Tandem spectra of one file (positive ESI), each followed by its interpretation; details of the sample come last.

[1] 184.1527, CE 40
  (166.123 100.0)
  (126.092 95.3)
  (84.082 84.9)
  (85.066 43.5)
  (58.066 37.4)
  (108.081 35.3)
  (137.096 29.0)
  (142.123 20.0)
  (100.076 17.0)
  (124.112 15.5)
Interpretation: Best ion formula, uncertain: C10H19N2O+. The selected precursor is its M+1 isotope peak. Estimated probability 0.90. The spectrum may be mixed. RT 973 s.

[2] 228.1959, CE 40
  (58.066 100.0) (C3H8N+)
  (168.113 39.5)
  (74.061 33.6) (C3H8NO+)
  (84.082 25.9) (C5H10N+)
  (228.195 25.6) (precursor)
  (112.076 24.3) (C6H10NO+)
  (155.118 23.5)
  (125.071 20.5)
  (198.160 17.8)
  (168.137 17.3)
Interpretation: Best ion formula, uncertain: C13H26NO2+. Estimated probability 0.58. The spectrum may be mixed. RT 973 s.

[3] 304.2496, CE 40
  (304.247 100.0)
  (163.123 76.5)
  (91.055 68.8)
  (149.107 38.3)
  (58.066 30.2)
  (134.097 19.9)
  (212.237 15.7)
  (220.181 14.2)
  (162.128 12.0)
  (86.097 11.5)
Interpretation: Small ions: 91.055 C7H7+, 86.097 C5H12N+, 58.066 C3H8N+. Possible markers: 91.055 (benzyl or tropylium). The spectrum may be mixed. RT 973 s.

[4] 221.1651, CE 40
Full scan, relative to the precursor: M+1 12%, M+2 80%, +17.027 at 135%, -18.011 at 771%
  (221.166 100.0) (precursor)
  (163.123 35.5)
  (179.118 35.3)
  (162.115 31.5) (C10H14N2+•)
  (137.107 27.4) (C8H13N2+ (loss of C5H8O))
  (148.087 21.5)
  (95.061 19.7) (C5H7N2+)
  (135.092 19.7)
  (164.119 17.8)
  (161.106 17.5)
Interpretation: The ion is C13H21N2O+. This ion alone may not settle the call. Estimated probability 0.92. RT 974 s.

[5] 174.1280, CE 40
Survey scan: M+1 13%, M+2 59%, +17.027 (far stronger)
  (159.104 100.0) (C11H13N+•)
  (174.128 70.4) (precursor)
  (128.107 23.5)
  (156.102 22.9)
  (158.097 18.1) (C11H12N+ (loss of CH4))
  (110.097 16.9) (C7H12N+ (loss of C5H4))
  (144.081 16.4) (C10H10N+ (loss of C2H6))
  (146.118 13.7)
  (58.066 10.8) (C3H8N+)
  (156.138 9.6)
Interpretation: Ion C12H16N+, likely [M+H]+ of C12H15N; structure open. Estimated probability 0.75. RT 974 s.
Chance of each structure for C12H15N [M+H]+: 2,3,3,5-tetramethylindole, CC1=Nc2ccc(C)cc2C1(C)C, p=10% | none of these, p=90%

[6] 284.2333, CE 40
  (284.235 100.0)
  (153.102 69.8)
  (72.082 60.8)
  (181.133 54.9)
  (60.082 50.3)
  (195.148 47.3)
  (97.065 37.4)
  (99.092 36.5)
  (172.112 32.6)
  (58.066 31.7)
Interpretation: Small ions: 99.092 C5H11N2+, 97.065 C6H9O+, 72.082 C4H10N+, 60.082 C3H10N+, 58.066 C3H8N+. The spectrum may be mixed. RT 974 s.

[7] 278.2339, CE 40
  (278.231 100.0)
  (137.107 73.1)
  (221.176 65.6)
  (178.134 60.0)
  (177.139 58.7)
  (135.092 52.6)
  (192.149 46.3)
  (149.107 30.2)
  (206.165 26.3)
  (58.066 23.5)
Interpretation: Small ions: 137.107 C8H13N2+, 58.066 C3H8N+. The spectrum may be mixed. RT 974 s.

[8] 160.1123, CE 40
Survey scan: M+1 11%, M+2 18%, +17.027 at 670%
  (160.112 100.0) (precursor)
  (142.123 73.9)
  (145.089 54.0) (C10H11N+•)
  (84.081 45.6) (C5H10N+ (loss of C6H4))
  (58.066 18.8) (C3H8N+)
  (144.081 17.2) (C10H10N+ (loss of CH4))
  (100.076 8.1)
  (117.058 7.8) (C8H7N+•)
  (132.081 7.4) (C9H10N+ (loss of C2H4))
  (131.073 6.4)
Interpretation: Ion C11H14N+, likely [M+H]+ of C11H13N; structure open. Estimated probability 0.86. RT 974 s.

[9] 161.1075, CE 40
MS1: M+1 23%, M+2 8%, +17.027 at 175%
  (161.107 100.0) (precursor)
  (146.084 7.0) (C9H10N2+•)
  (102.092 4.4)
  (144.081 3.2) (C10H10N+ (loss of NH3))
  (143.126 3.1)
  (107.073 2.2) (C7H9N+•)
  (134.097 1.9)
  (146.094 1.7)
  (120.081 1.4)
  (85.085 1.2)
Interpretation: Best ion formula, uncertain: C10H13N2+. This spectrum alone may not be enough to confirm it. Estimated probability 0.73. RT 974 s.
Chance of each structure for C10H12N2 [M+H]+: Anatabine, C1=CCC(c2cccnc2)NC1, p=11% | Tryptamine, NCCc1c[nH]c2ccccc12, p=3% | none of these, p=86%

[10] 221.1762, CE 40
  (179.118 100.0)
  (163.123 88.2) (C10H15N2+ (loss of C2H6N2))
  (162.115 81.9) (C10H14N2+•)
  (137.107 70.6) (C8H13N2+ (loss of C4H8N2))
  (148.087 55.2) (C8H10N3+ (loss of C4H11N))
  (95.061 55.1) (C5H7N2+)
  (161.106 48.3)
  (135.092 47.7)
  (164.119 47.0) (C9H14N3+ (loss of C3H7N))
  (164.107 46.8) (C8H12N4+•)
Interpretation: The ion is C12H21N4+. This ion alone may not settle the call. Estimated probability 0.97. The spectrum may be mixed. RT 974 s.

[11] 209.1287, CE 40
  (84.081 100.0) (C5H10N+)
  (70.066 80.5) (C4H8N+)
  (209.128 76.9) (precursor)
  (140.107 59.2) (C8H14NO+ (loss of C3H3NO))
  (152.107 59.0) (C9H14NO+ (loss of C2H3NO))
  (110.097 45.3) (C7H12N+ (loss of C4H5NO2))
  (58.066 32.2) (C3H8N+)
  (108.081 25.5) (C7H10N+)
  (122.097 23.7)
  (98.097 22.0) (C6H12N+)
Interpretation: Best ion formula, uncertain: C11H17N2O2+. This ion alone may not settle the call. Estimated probability 0.71. The spectrum may be mixed. RT 975 s.

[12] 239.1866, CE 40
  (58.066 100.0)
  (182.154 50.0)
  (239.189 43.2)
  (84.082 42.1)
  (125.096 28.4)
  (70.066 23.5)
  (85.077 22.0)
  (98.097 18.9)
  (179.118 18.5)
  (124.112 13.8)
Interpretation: Ranked ion formulas (unconfirmed): C12H23N4O+, score 0.34. Small ions: 124.112 C8H14N+, 98.097 C6H12N+, 85.077 C4H9N2+, 84.082 C5H10N+, 70.066 C4H8N+, 58.066 C3H8N+. Possible markers: 84.082 (lysine or pipecolate immonium), 70.066 (proline immonium). The spectrum may be mixed. RT 975 s.

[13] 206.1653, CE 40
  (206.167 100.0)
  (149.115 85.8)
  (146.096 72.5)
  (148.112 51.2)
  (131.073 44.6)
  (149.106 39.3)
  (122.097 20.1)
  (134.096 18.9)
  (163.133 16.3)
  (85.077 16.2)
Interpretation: Small ions: 85.077 C4H9N2+. The spectrum may be mixed. RT 976 s.

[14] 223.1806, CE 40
  (223.182 100.0) (precursor)
  (70.066 85.2) (C4H8N+)
  (98.097 69.8) (C6H12N+)
  (148.076 47.7)
  (108.081 36.3) (C7H10N+)
  (97.077 34.7) (C5H9N2+)
  (96.081 34.1) (C6H10N+)
  (58.066 33.8) (C3H8N+)
  (154.123 32.7) (C9H16NO+ (loss of C4H7N))
  (166.122 31.9)
Interpretation: Best ion formula, uncertain: C13H23N2O+. This ion alone may not settle the call. Estimated probability 0.90. The spectrum may be mixed. RT 976 s.

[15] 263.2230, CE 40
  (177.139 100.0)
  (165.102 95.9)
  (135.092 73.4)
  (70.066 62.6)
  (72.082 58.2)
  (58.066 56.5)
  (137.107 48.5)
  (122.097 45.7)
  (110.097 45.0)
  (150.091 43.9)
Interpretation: Small ions: 110.097 C7H12N+, 72.082 C4H10N+, 70.066 C4H8N+, 58.066 C3H8N+. Possible markers: 70.066 (proline immonium). The spectrum may be mixed. RT 976 s.

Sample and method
Organism or sample type: Mus musculus
MS platform: Thermo Q Exactive Plus Orbitrap
Treatment: transverse aortic constriction
Genotype: Fgf21 floxed control (wild type)
Method: positive ion mode, reversed phase C18
Time: 8 weeks post-surgery
Material: heart
Title: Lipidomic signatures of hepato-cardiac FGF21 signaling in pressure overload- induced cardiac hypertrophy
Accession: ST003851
